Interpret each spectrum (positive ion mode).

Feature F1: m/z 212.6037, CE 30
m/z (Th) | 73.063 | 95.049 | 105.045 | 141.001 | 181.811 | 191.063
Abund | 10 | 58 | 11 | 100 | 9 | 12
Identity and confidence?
No formula scored well. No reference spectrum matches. Retention 4.6 min.

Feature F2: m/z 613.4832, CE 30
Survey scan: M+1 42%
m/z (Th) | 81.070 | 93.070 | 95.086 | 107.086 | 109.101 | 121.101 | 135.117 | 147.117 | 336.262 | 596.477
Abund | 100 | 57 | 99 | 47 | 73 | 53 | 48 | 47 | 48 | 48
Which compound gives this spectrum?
Likely formula C39H64O5 ([M+H]+, ion C39H65O5+). Likely class: Glycerolipids. Confidence 0.88. Retention 4.3 min.
Fragment ions: 81.070 C6H9+; 93.070 C7H9+; 95.086 C7H11+; 107.086 C8H11+; 109.101 C8H13+; 135.117 C10H15+; 147.117 C11H15+

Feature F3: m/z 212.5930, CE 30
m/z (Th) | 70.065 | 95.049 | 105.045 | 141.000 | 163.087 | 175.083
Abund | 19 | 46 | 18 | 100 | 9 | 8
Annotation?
No formula scored well. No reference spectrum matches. Retention 4.6 min.

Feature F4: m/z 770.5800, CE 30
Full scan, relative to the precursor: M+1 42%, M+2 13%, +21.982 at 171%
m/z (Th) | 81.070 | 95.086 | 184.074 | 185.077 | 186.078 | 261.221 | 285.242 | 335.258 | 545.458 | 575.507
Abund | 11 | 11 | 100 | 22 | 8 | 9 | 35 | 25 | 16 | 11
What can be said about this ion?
Low-mass fragments fit 95.086 C7H11+, 81.070 C6H9+. No formula scored well. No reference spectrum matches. Retention 4.5 min.

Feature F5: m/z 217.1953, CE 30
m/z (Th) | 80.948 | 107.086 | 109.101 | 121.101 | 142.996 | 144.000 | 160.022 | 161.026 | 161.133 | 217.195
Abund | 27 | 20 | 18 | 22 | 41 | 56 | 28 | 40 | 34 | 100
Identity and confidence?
Composition C16H25+; not identified further. Retention 9.2 min.

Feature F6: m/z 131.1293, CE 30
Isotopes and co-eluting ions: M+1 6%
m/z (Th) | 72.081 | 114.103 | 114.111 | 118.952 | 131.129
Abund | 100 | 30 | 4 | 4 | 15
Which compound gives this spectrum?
[M+H]+ of C5H14N4; a weak lead is Agmatine, N=C(N)NCCCCN or something close to it. Likely class: Organonitrogen compounds. Confidence 0.52. Retention 0.4 min.
Fragment ions: 72.081 C4H10N+; 114.103 C5H12N3+; 131.129 C5H15N4+ precursor
Ranked candidates for C5H14N4 [M+H]+: Agmatine, N=C(N)NCCCCN, p=47%; 4-(Aminobutyl)guanidine, CCCC(N)NC(=N)N, p=5%; none of these, p=48%

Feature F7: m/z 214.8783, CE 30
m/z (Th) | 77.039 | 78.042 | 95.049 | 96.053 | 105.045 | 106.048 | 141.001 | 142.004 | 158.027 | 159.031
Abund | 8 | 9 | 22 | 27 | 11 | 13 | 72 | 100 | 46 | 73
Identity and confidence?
No formula scored well. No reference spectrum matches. The spectrum may be mixed. Retention 7.2 min.

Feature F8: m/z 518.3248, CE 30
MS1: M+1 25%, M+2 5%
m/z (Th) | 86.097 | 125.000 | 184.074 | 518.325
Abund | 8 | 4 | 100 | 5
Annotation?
Likely formula C26H48NO7P ([M+H]+, ion C26H49NO7P+). Likely class: Glycerophospholipids. Confidence 0.77. Retention 0.8 min.
Fragment ions: 86.097 C5H12N+; 184.074 C5H15NO4P+; 518.325 C26H49NO7P+ precursor

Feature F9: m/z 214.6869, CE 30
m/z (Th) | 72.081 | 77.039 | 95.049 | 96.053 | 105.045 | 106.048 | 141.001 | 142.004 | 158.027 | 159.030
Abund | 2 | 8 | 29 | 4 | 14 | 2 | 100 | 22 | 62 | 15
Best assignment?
No formula scored well. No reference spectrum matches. The spectrum may be mixed. Retention 3.9 min.

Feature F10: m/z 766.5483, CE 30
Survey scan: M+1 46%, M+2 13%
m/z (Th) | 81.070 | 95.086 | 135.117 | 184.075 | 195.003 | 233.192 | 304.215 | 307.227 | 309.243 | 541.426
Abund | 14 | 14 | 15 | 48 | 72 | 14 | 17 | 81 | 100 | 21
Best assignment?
Low-mass fragments fit 95.086 C7H11+, 81.070 C6H9+. No formula scored well. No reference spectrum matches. Retention 3.8 min.

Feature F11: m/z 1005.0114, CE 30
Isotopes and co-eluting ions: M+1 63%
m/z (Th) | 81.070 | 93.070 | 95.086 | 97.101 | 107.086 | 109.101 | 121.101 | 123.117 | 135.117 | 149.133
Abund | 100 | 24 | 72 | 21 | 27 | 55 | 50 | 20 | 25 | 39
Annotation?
Low-mass fragments fit 149.133 C11H17+, 135.117 C10H15+, 123.117 C9H15+, 109.101 C8H13+, 107.086 C8H11+, 97.101 C7H13+, 95.086 C7H11+, 93.070 C7H9+, 81.070 C6H9+. No formula scored well. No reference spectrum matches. Retention 12.3 min.

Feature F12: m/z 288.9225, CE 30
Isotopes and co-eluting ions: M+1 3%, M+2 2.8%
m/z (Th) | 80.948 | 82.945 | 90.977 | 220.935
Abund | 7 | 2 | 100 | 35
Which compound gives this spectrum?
Likely inorganic or metal-containing ion. Confidence 0.80. Retention 13.0 min.

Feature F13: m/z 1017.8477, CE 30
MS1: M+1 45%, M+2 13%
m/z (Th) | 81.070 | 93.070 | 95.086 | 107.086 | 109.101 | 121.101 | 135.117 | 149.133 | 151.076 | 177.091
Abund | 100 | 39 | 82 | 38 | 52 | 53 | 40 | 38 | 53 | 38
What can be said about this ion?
Low-mass fragments fit 151.076 C9H11O2+, 149.133 C11H17+, 135.117 C10H15+, 109.101 C8H13+, 107.086 C8H11+, 95.086 C7H11+, 93.070 C7H9+, 81.070 C6H9+. No formula scored well. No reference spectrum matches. Retention 9.0 min.

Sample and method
Source: Arabidopsis thaliana
Instrument: Thermo Q Exactive HF hybrid Orbitrap
Method: lipidomics, CSH C18, positive mode
Material: plant tissue
Project: Arabidopsis Nit1 knockout metabolomics
